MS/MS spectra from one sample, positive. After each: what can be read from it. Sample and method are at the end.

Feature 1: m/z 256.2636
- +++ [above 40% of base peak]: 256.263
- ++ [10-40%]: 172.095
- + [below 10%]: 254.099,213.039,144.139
Tentative composition C16H34NO+. A better scan would help confirm this. Eluted at 7.7 min.

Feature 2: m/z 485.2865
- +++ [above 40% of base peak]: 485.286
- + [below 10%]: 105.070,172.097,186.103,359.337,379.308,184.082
The ion is C27H42NaO6+. This ion alone may not settle the call. Eluted at 7.7 min.

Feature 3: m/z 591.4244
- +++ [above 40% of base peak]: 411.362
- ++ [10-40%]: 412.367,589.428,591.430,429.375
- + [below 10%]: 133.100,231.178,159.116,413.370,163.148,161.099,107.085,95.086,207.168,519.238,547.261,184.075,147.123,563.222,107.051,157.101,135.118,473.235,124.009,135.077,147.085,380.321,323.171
Tentative composition C35H59O7+. Confidence 0.67. Eluted at 7.7 min.
Candidates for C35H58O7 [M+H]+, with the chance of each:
CCC(CCC(C)C1CCC2C3C(=O)C=C4CC(OC5OC(CO)C(O)C(O)C5O)CCC4(C)C3CCC12C)C(C)C 0.47
something else 0.53
Annotated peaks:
95.086: C7H11+
157.101: C12H13+
159.116: C12H15+
163.148: C12H19+
411.362: C29H47O+

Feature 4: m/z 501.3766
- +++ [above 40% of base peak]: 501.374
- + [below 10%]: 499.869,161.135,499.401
The ion is C26H54NaO7+. This ion alone may not settle the call. Eluted at 7.8 min.

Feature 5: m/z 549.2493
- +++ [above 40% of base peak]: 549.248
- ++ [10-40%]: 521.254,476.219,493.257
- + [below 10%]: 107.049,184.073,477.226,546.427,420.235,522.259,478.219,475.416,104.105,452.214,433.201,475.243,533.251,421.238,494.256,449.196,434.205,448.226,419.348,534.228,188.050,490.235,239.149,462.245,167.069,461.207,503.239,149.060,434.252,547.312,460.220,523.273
Precursor loses CO to 521.254. Small ions: 107.049 C7H7O+. Eluted at 7.8 min.

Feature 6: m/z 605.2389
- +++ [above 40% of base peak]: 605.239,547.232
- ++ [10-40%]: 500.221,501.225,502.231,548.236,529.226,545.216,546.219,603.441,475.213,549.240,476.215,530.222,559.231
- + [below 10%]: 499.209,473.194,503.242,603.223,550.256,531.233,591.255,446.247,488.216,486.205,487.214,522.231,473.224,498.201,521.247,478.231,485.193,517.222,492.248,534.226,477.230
Tentative composition C35H33N4O6+. Eluted at 8.1 min.

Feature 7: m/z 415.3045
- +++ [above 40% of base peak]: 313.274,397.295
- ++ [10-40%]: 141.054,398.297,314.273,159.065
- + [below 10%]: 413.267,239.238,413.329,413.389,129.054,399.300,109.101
Tentative composition C23H43O6+. Eluted at 8.3 min.
Annotated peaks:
109.101: C8H13+
129.054: C6H9O3+
141.054: C7H9O3+
159.065: C7H11O4+
239.238: C16H31O+
313.274: C19H37O3+
397.295: C23H41O5+

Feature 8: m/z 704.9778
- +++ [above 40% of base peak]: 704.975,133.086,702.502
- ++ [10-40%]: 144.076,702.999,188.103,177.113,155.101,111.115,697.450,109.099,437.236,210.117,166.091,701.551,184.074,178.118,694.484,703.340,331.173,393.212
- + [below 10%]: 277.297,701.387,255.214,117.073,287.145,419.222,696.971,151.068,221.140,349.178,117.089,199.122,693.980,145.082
Small ions: 144.076 C5H10N3O2+, 133.086 C6H13O3+. Commonly read as 133.086 (polyethylene glycol unit), though other structures fit. Eluted at 8.4 min.

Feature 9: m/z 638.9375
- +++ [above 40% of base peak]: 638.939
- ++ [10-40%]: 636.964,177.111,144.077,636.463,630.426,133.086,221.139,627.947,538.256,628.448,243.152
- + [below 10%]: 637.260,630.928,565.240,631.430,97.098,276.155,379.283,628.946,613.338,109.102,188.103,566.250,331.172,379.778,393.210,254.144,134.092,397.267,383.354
Small ions: 144.077 C5H10N3O2+, 133.086 C6H13O3+. Commonly read as 133.086 (polyethylene glycol unit), though other structures fit. Eluted at 8.5 min.

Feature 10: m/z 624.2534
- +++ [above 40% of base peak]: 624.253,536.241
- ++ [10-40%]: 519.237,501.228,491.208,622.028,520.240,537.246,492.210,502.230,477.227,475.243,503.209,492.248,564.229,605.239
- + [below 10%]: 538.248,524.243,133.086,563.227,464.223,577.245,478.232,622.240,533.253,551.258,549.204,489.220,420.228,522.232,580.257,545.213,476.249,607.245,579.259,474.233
Precursor loses C5H8O4 to 492.210. Small ions: 133.086 C6H13O3+. Eluted at 8.5 min.

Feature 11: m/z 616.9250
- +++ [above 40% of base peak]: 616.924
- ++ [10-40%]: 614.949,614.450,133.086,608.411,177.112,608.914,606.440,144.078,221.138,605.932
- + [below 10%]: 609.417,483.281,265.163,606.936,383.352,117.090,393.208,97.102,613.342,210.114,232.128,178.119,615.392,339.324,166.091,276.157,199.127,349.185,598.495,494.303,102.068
Small ions: 133.086 C6H13O3+, 97.102 C7H13+. Commonly read as 133.086 (polyethylene glycol unit), though other structures fit. Eluted at 8.5 min.

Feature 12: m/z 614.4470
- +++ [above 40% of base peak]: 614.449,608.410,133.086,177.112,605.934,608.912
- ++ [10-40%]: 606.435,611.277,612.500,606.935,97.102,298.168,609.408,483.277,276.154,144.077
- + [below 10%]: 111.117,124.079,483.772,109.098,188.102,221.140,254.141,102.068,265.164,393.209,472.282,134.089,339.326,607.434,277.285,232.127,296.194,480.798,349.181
Small ions: 133.086 C6H13O3+, 111.117 C8H15+. Commonly read as 133.086 (polyethylene glycol unit), though other structures fit. Eluted at 8.5 min.

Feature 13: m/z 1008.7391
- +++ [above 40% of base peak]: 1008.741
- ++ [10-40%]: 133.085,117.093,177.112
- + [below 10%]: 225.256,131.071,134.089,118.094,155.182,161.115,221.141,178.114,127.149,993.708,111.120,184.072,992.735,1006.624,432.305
Small ions: 131.071 C6H11O3+, 127.149 C9H19+. Eluted at 8.6 min.

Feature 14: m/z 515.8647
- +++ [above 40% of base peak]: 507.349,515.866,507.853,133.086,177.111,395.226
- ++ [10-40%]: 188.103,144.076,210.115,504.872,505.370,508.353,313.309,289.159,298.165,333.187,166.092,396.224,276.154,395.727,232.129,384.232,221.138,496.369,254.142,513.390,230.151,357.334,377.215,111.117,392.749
Small ions: 133.086 C6H13O3+, 111.117 C8H15+. Commonly read as 133.086 (polyethylene glycol unit), though other structures fit. Eluted at 8.6 min.

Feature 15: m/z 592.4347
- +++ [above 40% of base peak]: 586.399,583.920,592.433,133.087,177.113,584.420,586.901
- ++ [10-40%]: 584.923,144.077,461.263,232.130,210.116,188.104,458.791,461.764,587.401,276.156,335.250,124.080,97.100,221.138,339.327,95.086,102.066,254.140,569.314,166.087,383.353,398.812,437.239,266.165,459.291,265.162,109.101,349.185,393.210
Small ions: 166.087 C9H12NO2+, 144.077 C5H10N3O2+, 109.101 C8H13+, 102.066 C3H8N3O+, 95.086 C7H11+. Eluted at 8.6 min.

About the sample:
Sample origin: Cyanobacteria
Mass spectrometer: maXis
Project: Cyanobacteria Plate 32 33 34
